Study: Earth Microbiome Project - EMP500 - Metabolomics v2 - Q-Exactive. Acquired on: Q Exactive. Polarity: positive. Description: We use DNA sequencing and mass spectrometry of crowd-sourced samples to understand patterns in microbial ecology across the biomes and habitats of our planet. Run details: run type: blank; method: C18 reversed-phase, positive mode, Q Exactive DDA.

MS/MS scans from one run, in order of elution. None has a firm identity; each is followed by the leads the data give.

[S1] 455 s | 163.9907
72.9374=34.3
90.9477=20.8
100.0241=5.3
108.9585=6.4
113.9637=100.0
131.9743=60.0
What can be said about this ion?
Reads as inorganic or metal-containing ion.

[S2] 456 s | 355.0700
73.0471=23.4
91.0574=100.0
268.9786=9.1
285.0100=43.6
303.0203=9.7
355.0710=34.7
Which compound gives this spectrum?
Reads as siloxane background ion.

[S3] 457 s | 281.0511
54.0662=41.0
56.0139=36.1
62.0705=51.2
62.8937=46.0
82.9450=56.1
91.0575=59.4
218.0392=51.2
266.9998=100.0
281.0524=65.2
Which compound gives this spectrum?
Reads as siloxane background ion. A better scan would help confirm this.

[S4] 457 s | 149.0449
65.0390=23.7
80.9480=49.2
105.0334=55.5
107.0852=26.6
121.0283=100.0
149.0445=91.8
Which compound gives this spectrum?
No annotation.

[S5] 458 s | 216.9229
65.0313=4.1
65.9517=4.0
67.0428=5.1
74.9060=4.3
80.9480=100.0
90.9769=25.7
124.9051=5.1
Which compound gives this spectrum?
Reads as inorganic or metal-containing ion.

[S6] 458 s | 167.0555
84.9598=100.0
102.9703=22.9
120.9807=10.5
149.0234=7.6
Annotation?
Likely formula C6H6N4O2 ([M+H]+, ion C6H7N4O2+). Much of the strong signal is not assigned to this ion.

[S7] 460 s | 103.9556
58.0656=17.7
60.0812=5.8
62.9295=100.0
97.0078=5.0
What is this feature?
Not annotated.

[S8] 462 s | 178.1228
58.0657=24.4 "C3H8N+"
79.9622=4.7
81.0645=5.3
91.0544=19.7 "C7H7+"
113.9638=7.3
115.0601=5.8
119.0493=58.6 "C8H7O+"
128.9506=7.8
131.9746=7.9
146.9607=7.1
178.1227=100.0 "C11H16NO+ precursor"
Best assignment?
Composition C11H16NO+; not identified further. A better scan would help confirm this.
Possible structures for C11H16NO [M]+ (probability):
- 0.25 (2-formylphenyl)methyl-trimethylazanium, C[N+](C)(C)Cc1ccccc1C=O
- 0.15 trimethyl(phenacyl)azanium, C[N+](C)(C)CC(=O)c1ccccc1
- 0.09 (3-formylphenyl)methyl-trimethylazanium, C[N+](C)(C)Cc1cccc(C=O)c1
- 0.06 (4-formylphenyl)methyl-trimethylazanium, C[N+](C)(C)Cc1ccc(C=O)cc1
- 0.45 none of these

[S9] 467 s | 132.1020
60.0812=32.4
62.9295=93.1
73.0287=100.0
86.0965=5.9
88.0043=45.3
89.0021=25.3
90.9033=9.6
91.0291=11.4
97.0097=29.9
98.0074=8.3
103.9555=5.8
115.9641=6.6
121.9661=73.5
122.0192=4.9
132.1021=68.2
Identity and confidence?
Likely formula C6H14NO2 ([M]+, ion C6H14NO2+). Much of the strong signal is not assigned to this ion.

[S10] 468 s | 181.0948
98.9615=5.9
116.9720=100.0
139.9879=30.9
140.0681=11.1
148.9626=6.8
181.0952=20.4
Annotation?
Tentative composition C7H14N2NaO2+. Much of the strong signal is not assigned to this ion.

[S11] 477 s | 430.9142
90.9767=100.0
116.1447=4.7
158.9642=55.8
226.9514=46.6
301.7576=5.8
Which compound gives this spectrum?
Reads as salt cluster ion (C6H6O12Na7+).

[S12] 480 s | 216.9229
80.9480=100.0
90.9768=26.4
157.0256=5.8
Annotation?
Reads as salt cluster ion (C2H2O4ClNa4+).

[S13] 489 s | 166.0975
84.9597=6.0
115.9638=25.4
116.9721=7.6
124.0869=100.0 "C6H10N3+"
133.9746=7.0
166.0975=20.0 "C8H12N3O+ precursor"
What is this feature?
Likely formula C8H11N3O ([M+H]+, ion C8H12N3O+). A better scan would help confirm this.

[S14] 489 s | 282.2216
97.1012=6.1 "C7H13+"
125.9113=5.1
134.0969=12.6 "C9H12N+"
164.0760=5.2
282.2215=100.0 "C20H28N+ precursor"
Identity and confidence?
Likely formula C20H27N ([M+H]+, ion C20H28N+).

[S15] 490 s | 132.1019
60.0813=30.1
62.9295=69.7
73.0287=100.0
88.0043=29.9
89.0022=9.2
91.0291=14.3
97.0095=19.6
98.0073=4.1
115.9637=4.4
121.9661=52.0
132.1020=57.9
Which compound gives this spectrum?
Likely formula C6H14NO2 ([M]+, ion C6H14NO2+).

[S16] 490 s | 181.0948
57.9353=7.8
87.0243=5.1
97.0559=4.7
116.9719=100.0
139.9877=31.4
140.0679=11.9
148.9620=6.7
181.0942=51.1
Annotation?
Tentative composition C7H14N2NaO2+. Much of the strong signal is not assigned to this ion.
